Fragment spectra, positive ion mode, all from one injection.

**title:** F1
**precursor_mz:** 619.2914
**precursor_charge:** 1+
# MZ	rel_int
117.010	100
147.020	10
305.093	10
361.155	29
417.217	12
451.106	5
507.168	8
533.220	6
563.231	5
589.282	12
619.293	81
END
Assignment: Losses from the precursor: CH2O to 589.282. Ranked ion formulas (unconfirmed): C33H49O7P2+, score 0.22. Elutes at 32.8 min.

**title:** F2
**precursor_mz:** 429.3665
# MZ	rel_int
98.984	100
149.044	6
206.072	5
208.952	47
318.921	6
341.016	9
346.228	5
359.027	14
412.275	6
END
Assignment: Tentative composition C24H49N2O4+. This ion alone may not settle the call. Some main peaks are unassigned, so the spectrum may be mixed. Elutes at 33.0 min.

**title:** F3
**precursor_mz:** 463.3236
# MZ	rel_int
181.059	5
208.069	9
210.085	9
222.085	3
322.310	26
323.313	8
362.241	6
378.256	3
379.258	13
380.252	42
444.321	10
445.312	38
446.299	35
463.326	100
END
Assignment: Losses from the precursor: NH3 to 446.299. Ranked ion formulas (unconfirmed): C23H44N4NaO4+, score 0.66. Top candidate: [M+Na]+ of C23H44N4O4. Under C23H44N4NaO4+: main product ions: 446.299 C23H41N3NaO4+, 445.312 C23H42N4NaO3+, 379.258 C21H35N2O4+, 362.241 C18H33N3NaO3+, 322.310 C21H40NO+, 222.085 C8H13N3NaO3+, 210.085 C7H13N3NaO3+, 208.069 C7H11N3NaO3+, 181.059 C6H10N2NaO3+. Elutes at 33.1 min.

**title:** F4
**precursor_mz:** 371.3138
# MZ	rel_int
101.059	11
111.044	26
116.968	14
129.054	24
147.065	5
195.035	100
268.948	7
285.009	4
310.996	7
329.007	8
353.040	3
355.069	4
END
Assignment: Composition C22H43O4+; not identified further. Some main peaks are unassigned, so the spectrum may be mixed. Elutes at 33.4 min.

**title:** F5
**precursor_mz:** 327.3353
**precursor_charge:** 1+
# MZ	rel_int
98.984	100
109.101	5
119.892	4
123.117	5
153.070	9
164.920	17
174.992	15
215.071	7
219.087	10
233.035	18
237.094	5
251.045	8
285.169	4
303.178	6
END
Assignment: Low-mass fragments fit 123.117 C9H15+, 109.101 C8H13+. Elutes at 33.7 min.

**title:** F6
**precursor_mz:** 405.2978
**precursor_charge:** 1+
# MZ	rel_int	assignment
95.085	7	C7H11+
109.101	6	C8H13+
114.128	27
121.100	3
128.953	13
142.122	4
149.023	100	C8H5O3+
208.070	13
264.270	4
322.209	19
388.256	19
END
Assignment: Tentative composition C25H41O4+. Elutes at 33.7 min.

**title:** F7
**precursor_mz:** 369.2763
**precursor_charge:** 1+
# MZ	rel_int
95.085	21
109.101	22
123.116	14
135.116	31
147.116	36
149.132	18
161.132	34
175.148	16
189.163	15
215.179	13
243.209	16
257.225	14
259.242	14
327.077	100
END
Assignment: Low-mass fragments fit 161.132 C12H17+, 149.132 C11H17+, 147.116 C11H15+, 135.116 C10H15+, 123.116 C9H15+, 109.101 C8H13+, 95.085 C7H11+. Elutes at 33.8 min.

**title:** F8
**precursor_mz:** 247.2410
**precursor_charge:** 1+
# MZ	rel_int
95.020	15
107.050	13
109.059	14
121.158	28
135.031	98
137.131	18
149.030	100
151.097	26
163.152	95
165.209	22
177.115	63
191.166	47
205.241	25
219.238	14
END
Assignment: Composition C18H31+; not identified further. A better scan would help confirm this. Some main peaks are unassigned, so the spectrum may be mixed. Elutes at 33.8 min.

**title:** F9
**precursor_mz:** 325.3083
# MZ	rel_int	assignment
95.085	67	C7H11+
97.101	56	C7H13+
109.101	52	C8H13+
111.117	29	C8H15+
123.116	44	C9H15+
135.116	15	C10H15+
137.131	22	C10H17+
151.148	12	C11H19+
253.251	10	C17H33O+ (loss of C4H8O)
257.247	100	C16H33O2+ (loss of C5H8)
265.005	14
265.988	24
271.264	17	C17H35O2+ (loss of C4H6)
325.305	72
END
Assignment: Tentative composition C21H41O2+. Elutes at 34.0 min.

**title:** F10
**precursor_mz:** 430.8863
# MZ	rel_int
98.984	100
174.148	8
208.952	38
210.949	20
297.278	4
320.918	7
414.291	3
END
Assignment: Reads as inorganic or metal-containing ion. Elutes at 34.0 min.

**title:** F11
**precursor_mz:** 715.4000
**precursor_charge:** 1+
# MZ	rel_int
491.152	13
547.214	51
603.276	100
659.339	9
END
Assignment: Ranked ion formulas (unconfirmed): C38H60NaO11+, score 0.50; C40H59O11+, score 0.14. Top candidate: [M+Na]+ of C38H60O11. Under C38H60NaO11+: peaks explained: 659.339 C34H52NaO11+, 603.276 C30H44NaO11+, 547.214 C26H36NaO11+, 491.152 C22H28NaO11+. Elutes at 34.2 min.

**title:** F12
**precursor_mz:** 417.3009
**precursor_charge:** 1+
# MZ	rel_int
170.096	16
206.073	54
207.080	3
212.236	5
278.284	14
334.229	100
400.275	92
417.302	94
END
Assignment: Losses from the precursor: NH3 to 400.275. Low-mass fragments fit 170.096 C12H12N+. Ranked ion formulas (unconfirmed): C26H42ClN2+, score 0.47. Elutes at 34.5 min.

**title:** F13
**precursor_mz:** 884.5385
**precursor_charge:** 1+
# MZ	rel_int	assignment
131.085	9	C10H11+
143.084	8
171.117	9	C13H15+
184.073	51	C5H15NO4P+
185.076	9
217.194	11	C16H25+
243.211	26	C18H27+
257.225	15	C19H29+
267.210	31	C20H27+
285.220	65	C20H29O+
341.246	99	C23H33O2+
341.304	100	C21H41O3+
625.516	38
798.511	37
END
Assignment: Tentatively the lipid PC 42:10;O3 (C50H80NO11P, [M+H-H2O]+). Elutes at 34.8 min.

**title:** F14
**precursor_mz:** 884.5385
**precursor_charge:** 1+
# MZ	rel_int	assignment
341.283	15	C24H37O+
625.533	100
626.196	4
798.603	4
867.542	12	C50H78NO9P+•
END
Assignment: Tentative composition C50H79NO10P+. A better scan would help confirm this. Elutes at 34.8 min.

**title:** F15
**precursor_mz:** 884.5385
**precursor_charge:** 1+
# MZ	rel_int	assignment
167.979	9
184.073	100	C5H15NO4P+
185.077	11
229.167	4
341.303	17	C21H41O3+
421.195	10
465.233	11
508.278	9
513.240	6	C29H38O6P+
526.282	7
537.240	4	C31H38O6P+
600.231	14
797.502	49
866.499	6
END
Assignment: Tentative composition C50H79NO10P+. A better scan would help confirm this. Elutes at 34.8 min.

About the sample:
Source: Mus musculus
Instrument: LTQ Orbitrap Velos
Preparation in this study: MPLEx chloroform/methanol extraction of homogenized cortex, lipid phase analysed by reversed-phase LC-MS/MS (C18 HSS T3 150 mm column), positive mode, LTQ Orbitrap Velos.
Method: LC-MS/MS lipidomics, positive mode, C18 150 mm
Treatment: wild-type West Nile virus
Material: brain cortex
Extract: MPLEx chloroform/methanol, lipid phase
Strain: C57BL/6J
Time: 6 days
Project: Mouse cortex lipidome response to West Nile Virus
Keywords: omics, lipidomics, WNV
MassIVE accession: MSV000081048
